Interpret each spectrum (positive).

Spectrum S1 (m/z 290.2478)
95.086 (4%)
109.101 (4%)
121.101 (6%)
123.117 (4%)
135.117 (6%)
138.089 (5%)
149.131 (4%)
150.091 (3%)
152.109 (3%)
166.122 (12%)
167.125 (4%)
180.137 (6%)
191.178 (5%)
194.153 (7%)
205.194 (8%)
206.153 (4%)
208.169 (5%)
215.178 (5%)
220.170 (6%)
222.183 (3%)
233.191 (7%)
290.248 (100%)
Ion formula probably C19H32NO+. It comes off at 7.4 min.
Assigned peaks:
95.086 = C7H11+ (loss of C12H21NO)
109.101 = C8H13+ (loss of C11H19NO)
121.101 = C9H13+ (loss of C10H19NO)
123.117 = C9H15+ (loss of C10H17NO)
135.117 = C10H15+ (loss of C9H17NO)
150.091 = C9H12NO+ (loss of C10H20)
166.122 = C10H16NO+ (loss of C9H16)
194.153 = C12H20NO+ (loss of C7H12)
205.194 = C15H25+ (loss of C4H7NO)
206.153 = C13H20NO+ (loss of C6H12)
208.169 = C13H22NO+ (loss of C6H10)
215.178 = C16H23+ (loss of C3H9NO)
220.170 = C14H22NO+ (loss of C5H10)
233.191 = C16H25O+ (loss of C3H7N)
290.248 = C19H32NO+ precursor

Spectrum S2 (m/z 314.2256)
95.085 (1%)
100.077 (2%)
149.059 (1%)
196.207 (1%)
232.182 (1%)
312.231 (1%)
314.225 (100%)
Fragments with one fitting formula: 100.077 C5H10NO+, 95.085 C7H11+. Formula: undetermined. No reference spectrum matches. It comes off at 7.6 min.

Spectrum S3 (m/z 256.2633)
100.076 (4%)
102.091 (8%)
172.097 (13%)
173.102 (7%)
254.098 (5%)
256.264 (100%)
Likely formula C16H33NO ([M+H]+, ion C16H34NO+). It comes off at 7.7 min.

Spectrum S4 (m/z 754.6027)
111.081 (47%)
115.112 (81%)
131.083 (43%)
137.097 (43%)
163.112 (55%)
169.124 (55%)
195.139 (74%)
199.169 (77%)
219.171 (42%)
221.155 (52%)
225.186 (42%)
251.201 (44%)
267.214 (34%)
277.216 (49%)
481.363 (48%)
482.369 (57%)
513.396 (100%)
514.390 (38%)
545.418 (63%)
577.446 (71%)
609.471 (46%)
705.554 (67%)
Fragments with one fitting formula: 163.112 C11H15O+, 111.081 C7H11O+. Formula: undetermined. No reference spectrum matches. It comes off at 7.8 min.

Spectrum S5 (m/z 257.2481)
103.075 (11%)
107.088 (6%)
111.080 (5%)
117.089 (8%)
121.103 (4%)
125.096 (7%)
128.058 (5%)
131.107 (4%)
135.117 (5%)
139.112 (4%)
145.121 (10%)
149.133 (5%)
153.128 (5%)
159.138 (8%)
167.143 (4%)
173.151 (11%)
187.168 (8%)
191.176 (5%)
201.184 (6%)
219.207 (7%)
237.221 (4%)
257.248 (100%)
Ion formula probably C16H33O2+. It comes off at 8.7 min.
Assigned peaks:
103.075 = C5H11O2+ (loss of C11H22)
111.080 = C7H11O+ (loss of C9H22O)
125.096 = C8H13O+ (loss of C8H20O)
131.107 = C7H15O2+ (loss of C9H18)
135.117 = C10H15+ (loss of C6H18O2)
139.112 = C9H15O+ (loss of C7H18O)
145.121 = C8H17O2+ (loss of C8H16)
159.138 = C9H19O2+ (loss of C7H14)
187.168 = C11H23O2+ (loss of C5H10)
201.184 = C12H25O2+ (loss of C4H8)
257.248 = C16H33O2+ precursor
Ranked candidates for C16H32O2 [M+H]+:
Methyl pentadecanoate, CCCCCCCCCCCCCCC(=O)OC, p=0.18
something else, p=0.82

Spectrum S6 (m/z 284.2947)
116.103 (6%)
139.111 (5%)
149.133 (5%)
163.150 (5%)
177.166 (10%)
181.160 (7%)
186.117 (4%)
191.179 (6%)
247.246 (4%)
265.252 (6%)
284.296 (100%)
Ion formula probably C18H38NO+. It comes off at 8.9 min.

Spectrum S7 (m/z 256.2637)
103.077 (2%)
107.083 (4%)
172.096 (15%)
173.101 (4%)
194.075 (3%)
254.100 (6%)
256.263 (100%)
Ion formula probably C16H34NO+. It comes off at 9.1 min.

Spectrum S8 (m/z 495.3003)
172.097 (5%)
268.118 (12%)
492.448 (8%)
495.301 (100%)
Ion formula probably C33H39N2O2+. This scan alone may not settle the call. It comes off at 10.0 min.

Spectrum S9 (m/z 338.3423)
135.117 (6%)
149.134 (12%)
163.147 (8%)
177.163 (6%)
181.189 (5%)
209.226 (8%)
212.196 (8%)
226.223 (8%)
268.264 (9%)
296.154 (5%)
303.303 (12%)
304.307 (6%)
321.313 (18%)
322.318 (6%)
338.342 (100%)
Probably FA 22:1 amide, C22H43NO, as [M+H]+. It comes off at 10.1 min.

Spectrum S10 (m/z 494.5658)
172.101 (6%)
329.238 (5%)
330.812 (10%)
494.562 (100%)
Ion formula probably C34H72N+. It comes off at 10.4 min.

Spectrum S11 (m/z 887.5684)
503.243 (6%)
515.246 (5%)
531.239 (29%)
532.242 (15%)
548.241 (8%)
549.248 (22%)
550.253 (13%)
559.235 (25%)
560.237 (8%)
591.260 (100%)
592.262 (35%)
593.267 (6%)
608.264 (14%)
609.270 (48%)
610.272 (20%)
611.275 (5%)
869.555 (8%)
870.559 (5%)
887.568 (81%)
Ion formula probably C55H75N4O6+. Class: Tetrapyrroles and derivatives. This scan alone may not settle the call. It comes off at 10.9 min.
Assigned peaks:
531.239 = C33H31N4O3+
532.242 = C30H34N3O6+
548.241 = C35H34NO5+
549.248 = C33H33N4O4+
559.235 = C34H31N4O4+
591.260 = C35H35N4O5+
608.264 = C35H36N4O6+•
609.270 = C35H37N4O6+
869.555 = C55H73N4O5+ (loss of H2O)
887.568 = C55H75N4O6+ precursor
Ranked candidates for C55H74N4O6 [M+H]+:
Bacteriochlorophyll B, CC=C1c2cc3[nH]c4c(c3C)C(=O)C(C(=O)OC)c4c3nc(cc4[nH]c(cc(n2)C1C)c(C(C)=O)c4C)C(C)C3CCC(=O)OCC=C(C)CCCC(C)CCCC(C)CCCC(C)C, p=0.17
C=Cc1c2[nH]c(c1C)C=C1NC(=C3c4[nH]c(c(C)c4C(=O)C3C(=O)OC)C=c3[nH]c(c(C=O)c3CC)=C2)C(CCC(=O)OCC=C(C)CCCC(C)CCCC(C)CCCC(C)C)C1C, p=0.03
something else, p=0.80

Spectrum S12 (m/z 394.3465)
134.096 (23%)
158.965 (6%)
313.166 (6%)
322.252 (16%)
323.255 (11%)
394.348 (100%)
Likely formula C28H43N ([M+H]+, ion C28H44N+). Class: Benzene and substituted derivatives. It comes off at 11.0 min.
Assigned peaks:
134.096 = C9H12N+
322.252 = C23H32N+ (loss of C5H12)
394.348 = C28H44N+ precursor
Ranked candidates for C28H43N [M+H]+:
DODPA, CC(C)(C)CC(C)(C)c1ccc(Nc2ccc(C(C)(C)CC(C)(C)C)cc2)cc1, p=0.30
CCCCCC(C)(C)c1ccc(Nc2ccc(C(C)(C)CCCCC)cc2)cc1, p=0.15
CCC(C)(C)C(C)(C)c1ccc(Nc2ccc(C(C)(C)C(C)(C)CC)cc2)cc1, p=0.05
CCCC(C)C(C)(C)c1ccc(Nc2ccc(C(C)(C)C(C)CCC)cc2)cc1, p=0.03
something else, p=0.47

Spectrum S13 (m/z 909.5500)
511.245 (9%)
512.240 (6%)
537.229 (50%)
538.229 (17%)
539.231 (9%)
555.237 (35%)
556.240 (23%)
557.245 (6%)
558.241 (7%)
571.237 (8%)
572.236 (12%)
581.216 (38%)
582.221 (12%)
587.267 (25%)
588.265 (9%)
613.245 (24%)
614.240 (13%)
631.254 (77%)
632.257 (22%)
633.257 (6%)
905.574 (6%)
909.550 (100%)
Ion formula probably C55H74N4NaO6+. It comes off at 11.0 min.
Assigned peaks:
556.240 = C30H35N3NaO6+
571.237 = C35H31N4O4+
572.236 = C33H33N4NaO4+•
581.216 = C34H30N4NaO4+
587.267 = C36H35N4O4+
613.245 = C35H34N4NaO5+
614.240 = C36H35N2NaO6+•
909.550 = C55H74N4NaO6+ precursor

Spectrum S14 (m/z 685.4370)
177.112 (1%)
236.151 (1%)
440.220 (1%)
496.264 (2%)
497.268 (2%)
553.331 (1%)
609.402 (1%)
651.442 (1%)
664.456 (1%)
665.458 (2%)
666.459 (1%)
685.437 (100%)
Ion formula probably C42H63NaO4P+. Another ion of the same compound would help confirm this. It comes off at 11.2 min.

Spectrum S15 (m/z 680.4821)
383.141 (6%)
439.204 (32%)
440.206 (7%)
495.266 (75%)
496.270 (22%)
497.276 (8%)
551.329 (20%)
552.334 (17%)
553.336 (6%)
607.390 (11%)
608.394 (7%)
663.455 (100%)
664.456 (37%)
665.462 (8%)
[M+NH4]+ of C42H63O4P, probably Tris(2,4-di-tert-butylphenyl)phosphate, CC(C)(C)c1ccc(OP(=O)(Oc2ccc(C(C)(C)C)cc2C(C)(C)C)Oc2ccc(C(C)(C)C)cc2C(C)(C)C)c(C(C)(C)C)c1. Class: Organic phosphoric acids and derivatives. It comes off at 11.2 min.
Assigned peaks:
383.141 = C22H24O4P+
439.204 = C26H32O4P+
495.266 = C30H40O4P+ (loss of C12H27N)
551.329 = C34H48O4P+ (loss of C8H19N)
552.334 = C34H49O4P+•
607.390 = C38H56O4P+ (loss of C4H11N)
663.455 = C42H64O4P+ (loss of NH3)
Ranked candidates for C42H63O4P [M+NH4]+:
Tris(2,4-di-tert-butylphenyl)phosphate, CC(C)(C)c1ccc(OP(=O)(Oc2ccc(C(C)(C)C)cc2C(C)(C)C)Oc2ccc(C(C)(C)C)cc2C(C)(C)C)c(C(C)(C)C)c1, p=0.79
something else, p=0.21

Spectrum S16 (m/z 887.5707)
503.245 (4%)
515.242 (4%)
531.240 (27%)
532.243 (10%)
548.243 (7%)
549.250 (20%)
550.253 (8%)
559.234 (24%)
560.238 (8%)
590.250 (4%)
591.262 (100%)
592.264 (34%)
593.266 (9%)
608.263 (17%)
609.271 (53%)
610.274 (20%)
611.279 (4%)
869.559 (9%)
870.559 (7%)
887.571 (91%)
Ion formula probably C55H75N4O6+. Class: Tetrapyrroles and derivatives. This scan alone may not settle the call. It comes off at 11.4 min.
Assigned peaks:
531.240 = C33H31N4O3+
548.243 = C35H34NO5+
549.250 = C33H33N4O4+
559.234 = C34H31N4O4+
590.250 = C37H36NO6+
591.262 = C35H35N4O5+
608.263 = C35H36N4O6+•
609.271 = C35H37N4O6+
869.559 = C55H73N4O5+ (loss of H2O)
887.571 = C55H75N4O6+ precursor
Ranked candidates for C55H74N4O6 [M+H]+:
Bacteriochlorophyll B, CC=C1c2cc3[nH]c4c(c3C)C(=O)C(C(=O)OC)c4c3nc(cc4[nH]c(cc(n2)C1C)c(C(C)=O)c4C)C(C)C3CCC(=O)OCC=C(C)CCCC(C)CCCC(C)CCCC(C)C, p=0.13
C=Cc1c(=CO)c2cc3nc(c4c5nc(cc6[nH]c(cc1[nH]2)c(C)c6CC)=C(C)C5=C(O)C4C(=O)OC)C(CCC(=O)OCC=C(C)CCCC(C)CCCC(C)CCCC(C)C)C3C, p=0.04
C=Cc1c2[nH]c(c1C)C=C1NC(=C3c4[nH]c(c(C)c4C(=O)C3C(=O)OC)C=c3[nH]c(c(C=O)c3CC)=C2)C(CCC(=O)OCC=C(C)CCCC(C)CCCC(C)CCCC(C)C)C1C, p=0.03
something else, p=0.80

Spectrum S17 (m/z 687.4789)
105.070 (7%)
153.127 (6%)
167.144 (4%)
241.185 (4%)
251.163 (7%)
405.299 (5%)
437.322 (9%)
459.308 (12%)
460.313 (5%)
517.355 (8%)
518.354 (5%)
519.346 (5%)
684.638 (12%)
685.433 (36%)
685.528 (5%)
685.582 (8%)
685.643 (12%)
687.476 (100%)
Fragments with one fitting formula: 167.144 C11H19O+, 105.070 C8H9+. Formula: undetermined. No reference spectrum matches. It comes off at 11.7 min.

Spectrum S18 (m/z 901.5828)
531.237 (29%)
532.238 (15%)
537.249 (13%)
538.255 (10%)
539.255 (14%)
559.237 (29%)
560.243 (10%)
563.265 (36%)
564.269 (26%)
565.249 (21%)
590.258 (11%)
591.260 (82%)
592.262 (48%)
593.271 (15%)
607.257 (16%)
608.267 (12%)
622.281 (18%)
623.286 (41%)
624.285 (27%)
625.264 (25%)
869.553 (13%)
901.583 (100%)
Ion formula probably C56H77N4O6+. This scan alone may not settle the call. It comes off at 11.8 min.
Assigned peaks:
531.237 = C33H31N4O3+
532.238 = C34H32N2O4+•
537.249 = C32H33N4O4+
538.255 = C34H36NO5+
559.237 = C34H31N4O4+
560.243 = C36H34NO5+
563.265 = C34H35N4O4+
564.269 = C34H36N4O4+•
565.249 = C35H35NO6+•
591.260 = C35H35N4O5+
607.257 = C35H35N4O6+
608.267 = C35H36N4O6+•
622.281 = C36H38N4O6+•
623.286 = C36H39N4O6+
869.553 = C55H73N4O5+ (loss of CH4O)
901.583 = C56H77N4O6+ precursor
Ranked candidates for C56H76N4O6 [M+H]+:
C=CC1=C(C)C2=NC1=CC1=NC(=CC3=C(C)C4=C(O)C(OC)(C(=O)OC)C(=C5NC(=C2)C(C)C5CCC(=O)OCC=C(C)CCCC(C)CCCC(C)CCCC(C)C)C4=N3)C(CC)=C1C, p=0.12
something else, p=0.88

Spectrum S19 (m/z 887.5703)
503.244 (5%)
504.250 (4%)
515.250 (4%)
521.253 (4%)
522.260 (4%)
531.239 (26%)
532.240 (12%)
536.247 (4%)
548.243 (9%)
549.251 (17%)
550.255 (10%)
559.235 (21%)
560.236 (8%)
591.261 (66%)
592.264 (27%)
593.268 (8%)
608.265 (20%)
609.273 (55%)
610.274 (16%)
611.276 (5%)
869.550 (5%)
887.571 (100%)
Ion formula probably C55H75N4O6+. This scan alone may not settle the call. It comes off at 11.9 min.
Assigned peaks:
521.253 = C32H33N4O3+
522.260 = C29H36N3O6+
531.239 = C33H31N4O3+
548.243 = C35H34NO5+
549.251 = C33H33N4O4+
550.255 = C35H36NO5+
559.235 = C34H31N4O4+
591.261 = C35H35N4O5+
608.265 = C35H36N4O6+•
609.273 = C35H37N4O6+
887.571 = C55H75N4O6+ precursor
Ranked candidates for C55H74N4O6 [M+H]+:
Bacteriochlorophyll B, CC=C1c2cc3[nH]c4c(c3C)C(=O)C(C(=O)OC)c4c3nc(cc4[nH]c(cc(n2)C1C)c(C(C)=O)c4C)C(C)C3CCC(=O)OCC=C(C)CCCC(C)CCCC(C)CCCC(C)C, p=0.15
C=Cc1c2[nH]c(c1C)C=C1NC(=C3c4[nH]c(c(C)c4C(=O)C3C(=O)OC)C=c3[nH]c(c(C=O)c3CC)=C2)C(CCC(=O)OCC=C(C)CCCC(C)CCCC(C)CCCC(C)C)C1C, p=0.05
C=Cc1c(=CO)c2cc3nc(c4c5nc(cc6[nH]c(cc1[nH]2)c(C)c6CC)=C(C)C5=C(O)C4C(=O)OC)C(CCC(=O)OCC=C(C)CCCC(C)CCCC(C)CCCC(C)C)C3C, p=0.03
something else, p=0.77

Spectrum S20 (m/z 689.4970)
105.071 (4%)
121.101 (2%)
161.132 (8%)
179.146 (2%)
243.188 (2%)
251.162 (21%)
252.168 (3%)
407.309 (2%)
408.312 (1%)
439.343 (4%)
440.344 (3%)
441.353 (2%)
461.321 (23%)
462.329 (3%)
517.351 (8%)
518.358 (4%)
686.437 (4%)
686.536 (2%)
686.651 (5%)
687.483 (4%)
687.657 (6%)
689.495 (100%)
Likely formula C39H70O8 ([M+Na]+, ion C39H70NaO8+). It comes off at 12.0 min.
Assigned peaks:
121.101 = C9H13+
161.132 = C12H17+
251.162 = C13H24NaO3+
439.343 = C26H47O5+
441.353 = C24H50NaO5+
461.321 = C26H46NaO5+
517.351 = C29H50NaO6+ (loss of C10H20O2)
518.358 = C29H51NaO6+•
689.495 = C39H70NaO8+ precursor

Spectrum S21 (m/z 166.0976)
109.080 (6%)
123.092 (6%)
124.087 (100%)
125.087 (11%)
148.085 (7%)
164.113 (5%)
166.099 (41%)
Likely formula C8H11N3O ([M+H]+, ion C8H12N3O+). It comes off at 12.0 min.
Assigned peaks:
123.092 = C7H11N2+ (loss of HNCO)
124.087 = C6H10N3+ (loss of C2H2O)
166.099 = C8H12N3O+ precursor
Ranked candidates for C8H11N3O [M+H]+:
N-(2,5-dimethylpyrimidin-4-yl)acetamide, CC(=O)Nc1nc(C)ncc1C (in silico), p=0.09
CC(=O)Nc1cnc(C)nc1C (in silico), p=0.04
CC(=O)Nc1nc(C)cnc1C (in silico), p=0.04
something else, p=0.83

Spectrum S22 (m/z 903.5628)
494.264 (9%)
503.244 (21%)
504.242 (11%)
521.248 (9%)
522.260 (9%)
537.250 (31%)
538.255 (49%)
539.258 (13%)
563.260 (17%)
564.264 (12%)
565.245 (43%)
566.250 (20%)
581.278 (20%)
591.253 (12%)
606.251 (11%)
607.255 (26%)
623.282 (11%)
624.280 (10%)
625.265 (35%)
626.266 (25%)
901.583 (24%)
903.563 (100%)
[M+H]+ of C55H74N4O7; a weak lead is C=Cc1c(C)c2cc3nc(c4c5nc(cc6[nH]c(cc1[nH]2)c(C)c6CC)C(C)=C5C(=O)OC4(O)C(=O)OC)C(CCC(=O)OCC=C(C)CCCC(C)CCCC(C)CCCC(C)C)C3C or something close to it. Class: Tetrapyrroles and derivatives. It comes off at 12.3 min.
Assigned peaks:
494.264 = C28H36N3O5+
504.242 = C33H32N2O3+•
521.248 = C29H35N3O6+•
522.260 = C29H36N3O6+
537.250 = C32H33N4O4+
563.260 = C31H37N3O7+•
564.264 = C35H36N2O5+•
565.245 = C33H33N4O5+
581.278 = C34H37N4O5+
591.253 = C36H35N2O6+
606.251 = C37H36NO7+
607.255 = C35H35N4O6+
623.282 = C36H39N4O6+
624.280 = C37H40N2O7+•
625.265 = C35H37N4O7+
903.563 = C55H75N4O7+ precursor
Ranked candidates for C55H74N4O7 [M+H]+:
C=Cc1c(C)c2cc3nc(c4c5nc(cc6[nH]c(cc1[nH]2)c(C)c6CC)C(C)=C5C(=O)OC4(O)C(=O)OC)C(CCC(=O)OCC=C(C)CCCC(C)CCCC(C)CCCC(C)C)C3C, p=0.50
CCC1=C(C)C2=NC1=CC1=C(C)C3=C(O)C(O)(C(=O)OC)C(=C4NC(=CC5=NC(=C2)C(C(C)=O)=C5C)C(C)C4CCC(=O)OCC=C(C)CCCC(C)CCCC(C)CCCC(C)C)C3=N1, p=0.03
something else, p=0.47

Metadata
Organism: Cyanobacteria
Acquired on: maXis
Project: Cyanobacteria Plate 32 33 34
